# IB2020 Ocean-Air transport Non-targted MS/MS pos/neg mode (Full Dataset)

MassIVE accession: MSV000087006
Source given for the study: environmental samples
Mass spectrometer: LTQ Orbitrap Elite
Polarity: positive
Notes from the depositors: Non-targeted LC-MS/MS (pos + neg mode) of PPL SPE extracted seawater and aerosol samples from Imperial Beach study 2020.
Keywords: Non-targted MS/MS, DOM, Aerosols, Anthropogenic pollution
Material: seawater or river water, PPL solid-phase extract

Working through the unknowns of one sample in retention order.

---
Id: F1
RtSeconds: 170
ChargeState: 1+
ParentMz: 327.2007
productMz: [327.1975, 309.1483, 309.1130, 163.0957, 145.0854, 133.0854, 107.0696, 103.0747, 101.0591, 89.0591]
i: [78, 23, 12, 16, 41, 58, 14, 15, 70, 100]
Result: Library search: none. Ranked ion formulas (unconfirmed): C14H31O8+ (score 0.79, explains 72%). The first would be C14H30O8 as [M+H]+. Assuming C14H31O8+: assigned ions: 163.0957 C7H15O4+, 145.0854 C7H13O3+, 133.0854 C6H13O3+, 107.0696 C4H11O3+, 103.0747 C5H11O2+, 101.0591 C5H9O2+, 89.0591 C4H9O2+.

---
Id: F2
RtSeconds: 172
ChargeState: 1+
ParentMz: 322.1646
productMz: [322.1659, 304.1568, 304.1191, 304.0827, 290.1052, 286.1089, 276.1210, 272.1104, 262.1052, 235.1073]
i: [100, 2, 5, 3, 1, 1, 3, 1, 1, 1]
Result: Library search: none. Formula: undetermined. Mass differences fit C2H6O to 276.1210.

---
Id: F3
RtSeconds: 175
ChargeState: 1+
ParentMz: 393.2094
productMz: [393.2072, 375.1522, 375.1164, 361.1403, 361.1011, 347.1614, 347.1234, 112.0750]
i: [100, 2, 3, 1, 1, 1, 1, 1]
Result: Best ion formula, uncertain: C16H34NaO9+. Another ion of the same compound would help confirm this.

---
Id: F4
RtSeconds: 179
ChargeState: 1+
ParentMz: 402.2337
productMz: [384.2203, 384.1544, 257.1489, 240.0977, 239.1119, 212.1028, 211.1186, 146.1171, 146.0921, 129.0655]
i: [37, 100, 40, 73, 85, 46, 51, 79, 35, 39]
ion: [null, null, "C12H21N2O4+ (loss of C5H11N3O2)", null, "C10H15N4O3+ (loss of C7H17NO3)", "C9H14N3O3+ (loss of C8H18N2O3)", "C9H15N4O2+ (loss of C8H17NO4)", "C7H16NO2+", "C5H12N3O2+", "C5H9N2O2+"]
Result: Likely formula C17H31N5O6 ([M+H]+, ion C17H32N5O6+).
Ranked candidates for C17H31N5O6 [M+H]+: 0.07 COC(=O)C(CC(C)C)NC(=O)C(CCC(N)=O)NC(=O)C(N)CCC(N)=O (in silico); 0.05 CCC(C)C(NC(=O)C(CCC(N)=O)NC(=O)C(N)CCC(N)=O)C(=O)OC (in silico); 0.88 something else

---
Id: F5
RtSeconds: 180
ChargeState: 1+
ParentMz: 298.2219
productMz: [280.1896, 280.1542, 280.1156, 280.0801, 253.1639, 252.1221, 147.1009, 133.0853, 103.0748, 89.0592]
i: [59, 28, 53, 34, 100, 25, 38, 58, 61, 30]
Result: Likely formula C13H28O6 ([M+NH4]+, ion C13H32NO6+).

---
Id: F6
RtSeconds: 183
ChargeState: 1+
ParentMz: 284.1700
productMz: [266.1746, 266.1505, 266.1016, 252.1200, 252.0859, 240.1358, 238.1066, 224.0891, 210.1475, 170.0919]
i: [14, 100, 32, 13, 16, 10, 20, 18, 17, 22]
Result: Composition C11H26NO7+; not identified further. This scan alone may not settle the call.

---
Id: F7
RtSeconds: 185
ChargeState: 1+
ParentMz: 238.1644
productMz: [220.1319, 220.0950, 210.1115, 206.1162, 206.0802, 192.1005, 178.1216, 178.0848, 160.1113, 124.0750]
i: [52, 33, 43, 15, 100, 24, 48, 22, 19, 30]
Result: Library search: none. Formula: undetermined.

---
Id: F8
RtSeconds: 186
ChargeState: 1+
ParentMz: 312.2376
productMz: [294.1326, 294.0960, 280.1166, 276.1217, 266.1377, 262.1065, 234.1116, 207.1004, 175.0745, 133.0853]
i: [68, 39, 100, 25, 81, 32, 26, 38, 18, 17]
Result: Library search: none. Formula: undetermined.
